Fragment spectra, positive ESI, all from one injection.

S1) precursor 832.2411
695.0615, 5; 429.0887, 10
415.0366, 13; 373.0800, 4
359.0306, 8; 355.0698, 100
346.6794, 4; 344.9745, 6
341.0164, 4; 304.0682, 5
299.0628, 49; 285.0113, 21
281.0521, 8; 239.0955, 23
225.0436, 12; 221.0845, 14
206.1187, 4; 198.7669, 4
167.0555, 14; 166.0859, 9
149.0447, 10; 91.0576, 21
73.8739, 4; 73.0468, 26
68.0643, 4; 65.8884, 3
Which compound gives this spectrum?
Reads as siloxane background ion. Confidence 0.95. Observed at 1.1 min.

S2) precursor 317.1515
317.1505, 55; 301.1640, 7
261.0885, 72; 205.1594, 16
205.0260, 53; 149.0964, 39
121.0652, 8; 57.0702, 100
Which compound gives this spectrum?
Neutral losses: C4H8 to 261.0885. Small ions: 149.0964 C10H13O+, 121.0652 C8H9O+, 57.0702 C4H9+. Tentative formulas, best first: C15H26O5P+ 0.35; C20H22NaO2+ 0.09. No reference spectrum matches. Observed at 1.2 min.

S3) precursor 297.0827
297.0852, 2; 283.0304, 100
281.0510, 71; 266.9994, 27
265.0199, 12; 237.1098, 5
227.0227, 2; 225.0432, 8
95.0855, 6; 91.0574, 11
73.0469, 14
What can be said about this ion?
Probably not a sample metabolite as such: iron adduct ion, FeC10H25O4S+. Confidence 0.68. Observed at 1.3 min.

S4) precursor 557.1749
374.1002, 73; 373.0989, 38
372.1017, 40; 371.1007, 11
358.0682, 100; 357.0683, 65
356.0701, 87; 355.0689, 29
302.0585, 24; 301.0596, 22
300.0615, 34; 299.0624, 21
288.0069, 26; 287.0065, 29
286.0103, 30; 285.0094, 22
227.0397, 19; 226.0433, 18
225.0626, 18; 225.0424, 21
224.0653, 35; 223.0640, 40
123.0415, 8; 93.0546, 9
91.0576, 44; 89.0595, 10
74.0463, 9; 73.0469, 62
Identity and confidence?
Small ions: 93.0546 C3H9O3+, 89.0595 C4H9O2+. No confident formula. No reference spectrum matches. Observed at 1.3 min.

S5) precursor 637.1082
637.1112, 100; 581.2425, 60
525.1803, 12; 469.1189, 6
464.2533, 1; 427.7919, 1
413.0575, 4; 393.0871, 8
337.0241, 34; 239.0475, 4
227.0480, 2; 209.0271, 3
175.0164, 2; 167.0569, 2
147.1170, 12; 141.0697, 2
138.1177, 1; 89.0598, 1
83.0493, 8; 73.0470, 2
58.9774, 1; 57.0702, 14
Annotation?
Small ions: 147.1170 C11H15+, 83.0493 C5H7O+, 57.0702 C4H9+. No confident formula. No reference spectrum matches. Observed at 1.3 min.

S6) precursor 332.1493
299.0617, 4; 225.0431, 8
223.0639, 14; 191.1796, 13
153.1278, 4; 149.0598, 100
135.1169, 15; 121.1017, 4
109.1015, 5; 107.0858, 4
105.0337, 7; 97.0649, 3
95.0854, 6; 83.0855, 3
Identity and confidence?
Tentative formulas, best first: C18H22NO5+ 0.59. If right, neutral C18H21NO5, [M+H]+. Under C18H22NO5+: assigned ions: 149.0598 C9H9O2+, 135.1169 C10H15+, 121.1017 C9H13+, 109.1015 C8H13+, 105.0337 C7H5O+, 95.0854 C7H11+. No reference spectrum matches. Observed at 1.3 min.

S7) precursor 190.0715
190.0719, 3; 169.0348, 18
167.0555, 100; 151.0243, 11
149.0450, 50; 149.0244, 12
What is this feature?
Reads as siloxane background ion. Confidence 0.95. Observed at 1.3 min.

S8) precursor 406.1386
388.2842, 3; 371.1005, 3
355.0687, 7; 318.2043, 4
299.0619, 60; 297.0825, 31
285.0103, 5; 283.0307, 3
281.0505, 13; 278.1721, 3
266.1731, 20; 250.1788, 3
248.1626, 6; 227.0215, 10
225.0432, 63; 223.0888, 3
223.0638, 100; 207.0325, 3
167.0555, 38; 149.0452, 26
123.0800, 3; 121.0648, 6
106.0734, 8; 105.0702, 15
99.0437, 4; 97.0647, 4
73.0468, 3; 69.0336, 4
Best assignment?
Small ions: 121.0648 C8H9O+, 105.0702 C8H9+. No confident formula. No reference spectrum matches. Observed at 1.3 min.

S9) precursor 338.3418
338.3417, 100 [precursor]; 321.3150, 30 [C22H41O+ (loss of NH3)]
303.3046, 19 [C22H39+ (loss of H2O + NH3)]; 299.0617, 6
163.1481, 5 [C12H19+]; 149.1325, 8 [C11H17+]
135.1169, 11 [C10H15+]; 128.1070, 5 [C7H14NO+]
123.1169, 5 [C9H15+]; 121.1014, 10 [C9H13+]
114.0915, 7 [C6H12NO+]; 111.1168, 10 [C8H15+]
111.0805, 6 [C7H11O+]; 109.1012, 10 [C8H13+]
107.0857, 6 [C8H11+]; 100.0757, 6 [C5H10NO+]
97.1013, 20 [C7H13+]; 97.0649, 6 [C6H9O+]
95.0856, 15 [C7H11+]; 93.0701, 5 [C7H9+]
85.1012, 6 [C6H13+]; 83.0856, 24 [C6H11+]
81.0699, 13 [C6H9+]; 71.0857, 11 [C5H11+]
69.0700, 24 [C5H9+]; 67.0544, 7 [C5H7+]
57.0702, 19 [C4H9+]; 55.0546, 9 [C4H7+]
Best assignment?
Likely formula C22H43NO ([M+H]+, ion C22H44NO+). Confidence 0.94. Observed at 1.3 min.

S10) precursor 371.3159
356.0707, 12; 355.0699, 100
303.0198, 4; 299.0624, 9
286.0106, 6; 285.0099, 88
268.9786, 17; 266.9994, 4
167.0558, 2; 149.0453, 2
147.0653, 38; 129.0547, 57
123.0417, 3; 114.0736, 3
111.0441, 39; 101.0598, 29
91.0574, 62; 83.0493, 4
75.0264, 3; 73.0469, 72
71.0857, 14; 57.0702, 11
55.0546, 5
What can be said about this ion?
The ion is C22H43O4+. Much of the strong signal is not assigned to this ion. Observed at 1.4 min.

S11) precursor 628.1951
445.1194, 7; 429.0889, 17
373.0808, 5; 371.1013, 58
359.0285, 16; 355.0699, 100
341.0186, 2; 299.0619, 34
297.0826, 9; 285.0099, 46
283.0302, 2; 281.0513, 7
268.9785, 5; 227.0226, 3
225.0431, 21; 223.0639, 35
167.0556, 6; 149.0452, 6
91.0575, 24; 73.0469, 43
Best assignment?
Reads as siloxane background ion. Confidence 0.95. Observed at 1.4 min.

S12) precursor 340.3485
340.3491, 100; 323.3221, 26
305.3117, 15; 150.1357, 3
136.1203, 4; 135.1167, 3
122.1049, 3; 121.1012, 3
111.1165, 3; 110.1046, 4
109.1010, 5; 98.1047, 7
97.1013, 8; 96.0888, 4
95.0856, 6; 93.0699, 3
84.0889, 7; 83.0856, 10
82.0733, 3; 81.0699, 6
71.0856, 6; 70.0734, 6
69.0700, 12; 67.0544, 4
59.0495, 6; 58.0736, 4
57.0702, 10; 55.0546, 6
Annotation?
The ion is C22H44NO+. What was isolated is the M+2 isotope of that ion. Confidence 0.94. Observed at 1.4 min.

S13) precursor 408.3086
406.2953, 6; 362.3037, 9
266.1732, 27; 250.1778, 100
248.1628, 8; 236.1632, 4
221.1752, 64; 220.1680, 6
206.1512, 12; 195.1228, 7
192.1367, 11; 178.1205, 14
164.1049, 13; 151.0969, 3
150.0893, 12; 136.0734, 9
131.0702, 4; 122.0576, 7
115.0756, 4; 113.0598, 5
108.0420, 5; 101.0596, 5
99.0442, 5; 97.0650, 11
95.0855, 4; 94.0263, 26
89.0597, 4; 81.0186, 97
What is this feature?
Small ions: 113.0598 C6H9O2+, 99.0442 C5H7O2+, 97.0650 C6H9O+. No confident formula. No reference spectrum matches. Observed at 1.4 min.

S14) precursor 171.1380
171.1373, 27 [precursor]; 153.1275, 10 [C10H17O+ (loss of H2O)]
153.0912, 3; 135.1170, 16 [C10H15+ (loss of 2 H2O)]
125.0961, 5 [C8H13O+ (loss of C2H6O)]; 113.0598, 2
111.0804, 9 [C7H11O+ (loss of C3H8O)]; 109.1012, 10 [C8H13+ (loss of C2H6O2)]
107.0856, 13 [C8H11+ (loss of C2H8O2)]; 97.0649, 13 [C6H9O+ (loss of C4H10O)]
95.0855, 4; 93.0700, 16 [C7H9+ (loss of C3H10O2)]
89.0710, 34; 88.9526, 3
85.0649, 20 [C5H9O+ (loss of C5H10O)]; 83.0856, 11 [C6H11+ (loss of C4H8O2)]
81.0700, 8 [C6H9+ (loss of C4H10O2)]; 79.0542, 8 [C6H7+ (loss of C4H12O2)]
72.0445, 21; 71.0493, 100 [C4H7O+]
69.0700, 13 [C5H9+]; 67.0545, 14 [C5H7+]
57.0339, 3; 55.0546, 6 [C4H7+]
Which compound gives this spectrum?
Likely the lipid FA 10:1 (C10H18O2, [M+H]+). Confidence 0.80. Observed at 1.5 min.

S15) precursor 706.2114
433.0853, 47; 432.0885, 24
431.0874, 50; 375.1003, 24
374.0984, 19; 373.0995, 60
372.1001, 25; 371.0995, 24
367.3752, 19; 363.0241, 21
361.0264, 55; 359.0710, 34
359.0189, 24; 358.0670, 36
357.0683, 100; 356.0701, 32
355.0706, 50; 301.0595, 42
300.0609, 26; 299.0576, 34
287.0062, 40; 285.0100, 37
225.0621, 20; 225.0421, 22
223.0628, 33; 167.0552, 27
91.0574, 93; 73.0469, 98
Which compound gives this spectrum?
No confident formula. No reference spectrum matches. Observed at 1.5 min.

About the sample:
Acquired on: Q Exactive HF
Preparation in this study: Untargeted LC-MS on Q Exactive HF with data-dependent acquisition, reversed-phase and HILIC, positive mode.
Run details: run type: pooled QC; method: HILIC, positive mode, DDA
Study: Metabolomics Workbench ST001429 - GNPS MYC regulates ribosome biogenesis and mitochondrial gene expression programs through its interaction with Host Cell Factor-1
